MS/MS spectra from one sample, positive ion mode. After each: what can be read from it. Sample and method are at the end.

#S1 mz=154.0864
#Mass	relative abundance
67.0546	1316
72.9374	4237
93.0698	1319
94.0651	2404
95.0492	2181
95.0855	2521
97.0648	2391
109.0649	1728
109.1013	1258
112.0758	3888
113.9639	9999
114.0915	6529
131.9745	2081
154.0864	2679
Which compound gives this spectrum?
Tentative composition C8H12NO2+. (p = 0.81). Retention 1.1 min.
Peaks: 154.0864: precursor | 112.0758: C6H10NO+ loss of C2H2O | 109.0649: C7H9O+ loss of CH3NO | 97.0648: C6H9O+ loss of C2H3NO | 95.0855: C7H11+ loss of CHNO2 | 95.0492: C6H7O+ loss of C2H5NO | 94.0651: C6H8N+ loss of C2H4O2 | 93.0698: C7H9+ loss of CH3NO2 | 67.0546: C5H7+ loss of C3H5NO2

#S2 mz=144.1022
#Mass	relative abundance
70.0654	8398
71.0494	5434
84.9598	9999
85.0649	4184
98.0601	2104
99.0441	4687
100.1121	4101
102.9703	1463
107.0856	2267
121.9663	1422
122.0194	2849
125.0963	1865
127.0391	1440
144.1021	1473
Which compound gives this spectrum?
Tentative composition C7H14NO2+. (p = 0.81). Retention 1.1 min.
Peaks: 144.1021: precursor | 100.1121: C6H14N+ loss of CO2 | 99.0441: C5H7O2+ loss of C2H7N | 98.0601: C5H8NO+ loss of C2H6O | 85.0649: C5H9O+ loss of C2H5NO | 71.0494: C4H7O+ loss of C3H7NO | 70.0654: C4H8N+ loss of C3H6O2

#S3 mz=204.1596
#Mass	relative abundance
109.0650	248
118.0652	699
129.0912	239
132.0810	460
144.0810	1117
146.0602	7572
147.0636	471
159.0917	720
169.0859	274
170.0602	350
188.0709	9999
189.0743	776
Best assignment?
The ion is C10H22NO3+. This scan alone may not settle the call. Some main peaks are unassigned, so the spectrum may be mixed. Retention 1.1 min.
